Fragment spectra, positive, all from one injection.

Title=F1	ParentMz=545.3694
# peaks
89.0578   7% C4H9O2+
102.0664   3%
124.0812   2%
133.0842   8% C6H13O3+
155.0972   2%
177.1107   5% C8H17O4+
199.1309   10% C11H19O3+
507.3141   2%
542.3499   3%
545.3688   100% C29H53O9+ (precursor)
-> Best ion formula, uncertain: C29H53O9+. This scan alone may not settle the call. (p = 0.77). RT = 4.3 min

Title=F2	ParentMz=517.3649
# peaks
84.0803   3% C5H10N+
128.0693   4% C6H10NO2+
129.1003   6% C6H13N2O+
130.0847   8% C6H12NO2+
145.0995   3% C11H13+
147.1120   9% C6H15N2O2+
199.1454   3% C15H19+
325.2519   3% C23H33O+
501.3730   3%
517.3629   100% C30H49N2O5+ (precursor)
-> Best ion formula, uncertain: C30H49N2O5+. This scan alone may not settle the call. (p = 0.68). RT = 4.3 min

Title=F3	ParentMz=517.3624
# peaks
84.0784   6% C5H10N+
89.0582   6%
129.1016   11% C6H13N2O+
130.0844   8% C6H12NO2+
145.0996   4% C11H13+
147.1104   15% C6H15N2O2+
213.1613   4% C16H21+
309.2513   7% C18H33N2O2+
325.2482   5%
517.3642   100% C30H49N2O5+ (precursor)
-> Best ion formula, uncertain: C30H49N2O5+. This scan alone may not settle the call. (p = 0.77). RT = 4.3 min

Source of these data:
Source: Homo sapiens
MS platform: maXis
Preparation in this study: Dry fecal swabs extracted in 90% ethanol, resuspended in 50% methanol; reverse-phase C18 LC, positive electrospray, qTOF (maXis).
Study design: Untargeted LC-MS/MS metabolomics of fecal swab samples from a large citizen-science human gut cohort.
Material: feces
Extract: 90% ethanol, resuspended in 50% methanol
Clinical group: healthy
Study: AmericanGut3K dataset
MassIVE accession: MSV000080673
